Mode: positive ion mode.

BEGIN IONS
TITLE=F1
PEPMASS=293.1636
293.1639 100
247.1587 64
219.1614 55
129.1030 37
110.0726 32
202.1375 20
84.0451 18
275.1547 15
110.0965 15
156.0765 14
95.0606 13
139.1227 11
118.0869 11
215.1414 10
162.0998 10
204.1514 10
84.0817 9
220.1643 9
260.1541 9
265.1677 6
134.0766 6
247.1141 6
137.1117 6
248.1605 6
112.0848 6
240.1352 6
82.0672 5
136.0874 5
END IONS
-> Neutral losses: CO to 265.1677, CH2O2 to 247.1587, C2H2O3 to 219.1614. Ranked ion formulas (unconfirmed): C11H25N4O3S+ 0.51. If right, neutral C11H24N4O3S, [M+H]+. Assuming C11H25N4O3S+: fragment formulas: 275.1547 C11H23N4O2S+, 265.1677 C10H25N4O2S+, 247.1587 C10H23N4OS+, 240.1352 C8H22N3O3S+, 219.1614 C9H23N4S+, 204.1514 C9H22N3S+, 202.1375 C9H20N3S+, 156.0765 C6H10N3O2+, 139.1227 C8H15N2+, 136.0874 C7H10N3+, 129.1030 C6H13N2O+, 118.0869 C5H12NO2+, 110.0965 C7H12N+, 95.0606 C5H7N2+, 84.0817 C5H10N+, 84.0451 C4H6NO+. Elutes at 0.7 min.

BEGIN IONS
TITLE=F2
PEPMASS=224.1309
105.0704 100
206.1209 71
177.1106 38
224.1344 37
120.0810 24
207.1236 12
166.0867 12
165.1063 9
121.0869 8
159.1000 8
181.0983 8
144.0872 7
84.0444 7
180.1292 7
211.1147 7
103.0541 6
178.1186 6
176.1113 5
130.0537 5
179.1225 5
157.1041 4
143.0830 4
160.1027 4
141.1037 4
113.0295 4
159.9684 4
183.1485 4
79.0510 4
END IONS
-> Neutral losses: H2O to 206.1209. Fragments with one fitting formula: 105.0704 C8H9+. Elutes at 0.7 min.

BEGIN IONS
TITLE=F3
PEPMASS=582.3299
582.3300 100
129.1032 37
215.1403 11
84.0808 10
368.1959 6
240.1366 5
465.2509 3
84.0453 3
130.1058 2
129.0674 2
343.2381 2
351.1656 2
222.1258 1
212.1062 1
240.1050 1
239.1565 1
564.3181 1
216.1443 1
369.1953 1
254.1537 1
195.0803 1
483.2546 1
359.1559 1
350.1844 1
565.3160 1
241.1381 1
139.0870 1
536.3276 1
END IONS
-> Fragments with one fitting formula: 129.1032 C6H13N2O+, 84.0808 C5H10N+, 84.0453 C4H6NO+. Often a marker: 84.0808 (lysine or pipecolate immonium); isomers are possible. Ranked ion formulas (unconfirmed): C31H44N5O6+ 0.11. Elutes at 0.7 min.

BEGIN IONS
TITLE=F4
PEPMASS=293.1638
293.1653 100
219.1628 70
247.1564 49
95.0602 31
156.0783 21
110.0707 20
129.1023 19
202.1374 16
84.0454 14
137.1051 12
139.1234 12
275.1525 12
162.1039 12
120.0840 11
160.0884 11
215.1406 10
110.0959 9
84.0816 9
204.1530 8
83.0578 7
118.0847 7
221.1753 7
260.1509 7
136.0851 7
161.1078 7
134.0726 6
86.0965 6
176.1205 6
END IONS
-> Neutral losses: H2O to 275.1525, CH2O2 to 247.1564, C2H2O3 to 219.1628. Ranked ion formulas (unconfirmed): C11H25N4O3S+ 0.54. If right, neutral C11H24N4O3S, [M+H]+. Assuming C11H25N4O3S+: main product ions: 275.1525 C11H23N4O2S+, 247.1564 C10H23N4OS+, 219.1628 C9H23N4S+, 215.1406 C10H19N2O3+, 204.1530 C9H22N3S+, 202.1374 C9H20N3S+, 176.1205 C7H18N3S+, 162.1039 C6H16N3S+, 161.1078 C10H13N2+, 139.1234 C8H15N2+, 136.0851 C7H10N3+, 129.1023 C6H13N2O+, 120.0840 C5H14NS+, 110.0959 C7H12N+, 110.0707 C5H8N3+, 95.0602 C5H7N2+, 86.0965 C5H12N+, 84.0816 C5H10N+, 84.0454 C4H6NO+. Elutes at 0.7 min.

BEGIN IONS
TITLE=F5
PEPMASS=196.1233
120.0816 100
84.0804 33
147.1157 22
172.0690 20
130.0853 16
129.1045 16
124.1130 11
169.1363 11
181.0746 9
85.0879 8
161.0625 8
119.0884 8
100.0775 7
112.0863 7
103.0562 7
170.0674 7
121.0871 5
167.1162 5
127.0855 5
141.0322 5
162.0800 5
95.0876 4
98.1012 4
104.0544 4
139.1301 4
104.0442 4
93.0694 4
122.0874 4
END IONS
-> Fragments with one fitting formula: 124.1130 C8H14N+. Elutes at 0.7 min.

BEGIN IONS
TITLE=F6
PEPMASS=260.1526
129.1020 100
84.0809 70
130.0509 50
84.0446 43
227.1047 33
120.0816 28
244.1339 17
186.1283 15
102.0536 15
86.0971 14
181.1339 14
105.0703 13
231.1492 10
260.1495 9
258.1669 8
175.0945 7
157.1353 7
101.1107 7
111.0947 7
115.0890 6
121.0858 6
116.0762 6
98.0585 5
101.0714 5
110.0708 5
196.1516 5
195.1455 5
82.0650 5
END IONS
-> Fragments with one fitting formula: 101.0714 C4H9N2O+, 86.0971 C5H12N+, 84.0809 C5H10N+, 84.0446 C4H6NO+. Often a marker: 84.0809 (lysine or pipecolate immonium), 84.0446 (glutamate or glutamine fragment); isomers are possible. Elutes at 0.7 min.

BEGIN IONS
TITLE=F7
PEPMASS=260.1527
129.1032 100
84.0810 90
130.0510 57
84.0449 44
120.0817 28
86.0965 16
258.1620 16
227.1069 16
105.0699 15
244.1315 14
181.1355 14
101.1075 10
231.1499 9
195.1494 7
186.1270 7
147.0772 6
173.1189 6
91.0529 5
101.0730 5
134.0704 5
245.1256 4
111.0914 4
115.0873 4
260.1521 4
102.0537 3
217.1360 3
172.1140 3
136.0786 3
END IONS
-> Fragments with one fitting formula: 129.1032 C6H13N2O+, 101.1075 C5H13N2+, 86.0965 C5H12N+, 84.0810 C5H10N+, 84.0449 C4H6NO+. Often a marker: 86.0965 (leucine or isoleucine immonium), 84.0810 (lysine or pipecolate immonium), 84.0449 (glutamate or glutamine fragment); isomers are possible. Elutes at 0.8 min.

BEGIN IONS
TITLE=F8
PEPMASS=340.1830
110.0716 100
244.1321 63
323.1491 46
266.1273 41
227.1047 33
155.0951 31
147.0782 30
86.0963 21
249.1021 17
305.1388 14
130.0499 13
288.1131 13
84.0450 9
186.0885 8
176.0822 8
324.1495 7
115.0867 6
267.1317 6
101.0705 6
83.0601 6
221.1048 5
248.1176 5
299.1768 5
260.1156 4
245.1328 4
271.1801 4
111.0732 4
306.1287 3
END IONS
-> Fragments with one fitting formula: 115.0867 C5H11N2O+, 101.0705 C4H9N2O+, 86.0963 C5H12N+, 84.0450 C4H6NO+. Often a marker: 86.0963 (leucine or isoleucine immonium); isomers are possible. Elutes at 0.8 min.

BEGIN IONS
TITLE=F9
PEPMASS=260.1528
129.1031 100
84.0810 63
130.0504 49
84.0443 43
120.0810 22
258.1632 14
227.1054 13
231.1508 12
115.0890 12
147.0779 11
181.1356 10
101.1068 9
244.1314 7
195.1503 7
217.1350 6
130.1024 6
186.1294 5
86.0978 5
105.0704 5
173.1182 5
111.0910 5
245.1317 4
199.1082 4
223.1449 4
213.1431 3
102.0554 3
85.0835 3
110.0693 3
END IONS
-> Fragments with one fitting formula: 101.1068 C5H13N2+, 86.0978 C5H12N+, 84.0810 C5H10N+. Often a marker: 84.0810 (lysine or pipecolate immonium); isomers are possible. Elutes at 0.8 min.

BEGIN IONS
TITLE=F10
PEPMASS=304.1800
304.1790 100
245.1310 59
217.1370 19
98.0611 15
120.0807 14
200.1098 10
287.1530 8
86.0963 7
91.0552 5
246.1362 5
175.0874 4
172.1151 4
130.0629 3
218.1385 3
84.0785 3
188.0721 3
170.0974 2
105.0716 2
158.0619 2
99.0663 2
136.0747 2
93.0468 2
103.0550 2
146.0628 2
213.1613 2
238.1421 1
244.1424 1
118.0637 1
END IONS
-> Ion formula probably C15H22N5O2+. A better scan would help confirm this. Elutes at 0.8 min.

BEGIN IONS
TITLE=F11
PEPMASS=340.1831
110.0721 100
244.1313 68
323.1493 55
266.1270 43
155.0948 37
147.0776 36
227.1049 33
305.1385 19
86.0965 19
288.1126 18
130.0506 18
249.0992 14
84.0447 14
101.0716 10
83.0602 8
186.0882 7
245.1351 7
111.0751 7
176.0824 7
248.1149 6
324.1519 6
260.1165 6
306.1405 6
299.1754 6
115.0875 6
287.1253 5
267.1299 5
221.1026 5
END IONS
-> Fragments with one fitting formula: 115.0875 C5H11N2O+, 101.0716 C4H9N2O+, 86.0965 C5H12N+, 84.0447 C4H6NO+. Often a marker: 86.0965 (leucine or isoleucine immonium); isomers are possible. Elutes at 0.8 min.

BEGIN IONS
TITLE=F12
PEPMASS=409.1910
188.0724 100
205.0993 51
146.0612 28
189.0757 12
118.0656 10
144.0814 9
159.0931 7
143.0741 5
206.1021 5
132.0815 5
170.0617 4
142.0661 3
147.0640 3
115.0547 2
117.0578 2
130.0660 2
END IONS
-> Composition C22H25N4O4+; not identified further. Elutes at 0.8 min.

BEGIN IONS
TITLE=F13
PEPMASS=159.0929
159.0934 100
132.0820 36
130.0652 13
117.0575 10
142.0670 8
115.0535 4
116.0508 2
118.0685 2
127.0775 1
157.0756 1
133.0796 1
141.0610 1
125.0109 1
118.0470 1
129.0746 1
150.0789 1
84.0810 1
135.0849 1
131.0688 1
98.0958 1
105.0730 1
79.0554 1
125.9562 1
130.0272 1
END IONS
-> Neutral losses: NH3 to 142.0670, HCN to 132.0820. Ranked ion formulas (unconfirmed): C10H11N2+ 0.95. If right, neutral C10H10N2, [M+H]+. Assuming C10H11N2+: assigned ions: 132.0820 C9H10N+, 130.0652 C9H8N+, 116.0508 C8H6N+, 115.0535 C9H7+. Elutes at 0.8 min.

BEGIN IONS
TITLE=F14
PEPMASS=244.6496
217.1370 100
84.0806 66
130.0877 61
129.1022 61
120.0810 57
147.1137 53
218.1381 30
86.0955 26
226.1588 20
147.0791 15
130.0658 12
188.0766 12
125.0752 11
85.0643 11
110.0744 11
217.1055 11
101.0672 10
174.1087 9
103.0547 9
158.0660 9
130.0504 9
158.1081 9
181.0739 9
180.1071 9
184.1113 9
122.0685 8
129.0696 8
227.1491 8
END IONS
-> No annotation. Elutes at 0.8 min.

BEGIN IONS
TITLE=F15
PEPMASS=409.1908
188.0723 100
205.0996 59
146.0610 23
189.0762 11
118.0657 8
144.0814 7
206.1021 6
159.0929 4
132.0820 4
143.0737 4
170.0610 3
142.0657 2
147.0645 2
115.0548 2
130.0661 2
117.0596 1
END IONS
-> Composition C22H25N4O4+; not identified further. Elutes at 0.8 min.

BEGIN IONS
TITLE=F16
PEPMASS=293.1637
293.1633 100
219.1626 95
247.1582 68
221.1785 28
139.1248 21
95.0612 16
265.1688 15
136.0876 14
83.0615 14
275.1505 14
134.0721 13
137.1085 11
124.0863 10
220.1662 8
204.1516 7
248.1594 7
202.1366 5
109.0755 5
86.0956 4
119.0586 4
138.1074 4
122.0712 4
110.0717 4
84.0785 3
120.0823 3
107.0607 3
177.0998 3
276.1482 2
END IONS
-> Composition C14H21N4O3+; not identified further. Elutes at 0.8 min.

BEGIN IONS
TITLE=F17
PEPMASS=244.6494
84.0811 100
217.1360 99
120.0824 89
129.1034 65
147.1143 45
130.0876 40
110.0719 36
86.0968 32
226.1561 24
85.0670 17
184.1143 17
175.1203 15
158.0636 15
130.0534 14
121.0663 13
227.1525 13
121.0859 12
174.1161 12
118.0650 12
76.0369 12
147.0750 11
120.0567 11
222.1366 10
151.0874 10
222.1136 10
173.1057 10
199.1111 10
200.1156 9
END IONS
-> No confident match or formula. Elutes at 0.8 min.

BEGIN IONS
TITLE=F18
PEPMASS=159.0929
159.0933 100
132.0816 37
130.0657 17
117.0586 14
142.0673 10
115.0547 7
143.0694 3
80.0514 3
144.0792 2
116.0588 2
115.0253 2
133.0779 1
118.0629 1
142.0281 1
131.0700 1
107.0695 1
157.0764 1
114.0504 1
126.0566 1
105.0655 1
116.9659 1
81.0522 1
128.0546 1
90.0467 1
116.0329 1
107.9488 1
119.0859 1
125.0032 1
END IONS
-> Neutral losses: HCN to 132.0816. Ranked ion formulas (unconfirmed): C10H11N2+ 0.94. If right, neutral C10H10N2, [M+H]+. Assuming C10H11N2+: fragment formulas: 132.0816 C9H10N+, 130.0657 C9H8N+, 115.0547 C9H7+. Elutes at 0.8 min.

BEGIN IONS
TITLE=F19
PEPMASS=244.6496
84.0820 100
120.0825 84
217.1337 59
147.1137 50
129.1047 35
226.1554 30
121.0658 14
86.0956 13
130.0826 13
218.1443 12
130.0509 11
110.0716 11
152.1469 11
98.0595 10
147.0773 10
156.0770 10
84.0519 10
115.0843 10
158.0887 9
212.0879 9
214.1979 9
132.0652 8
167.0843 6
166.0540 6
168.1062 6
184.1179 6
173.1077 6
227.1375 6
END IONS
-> Unassigned. Elutes at 0.8 min.

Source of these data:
Organism or sample type: Enterococcus faecium
Acquired on: maXis 4G
Extract: solid-phase extraction, methanol eluate
Material: culture supernatant
Medium: tryptic soy broth
Project: AMG Bloom Attack
Repository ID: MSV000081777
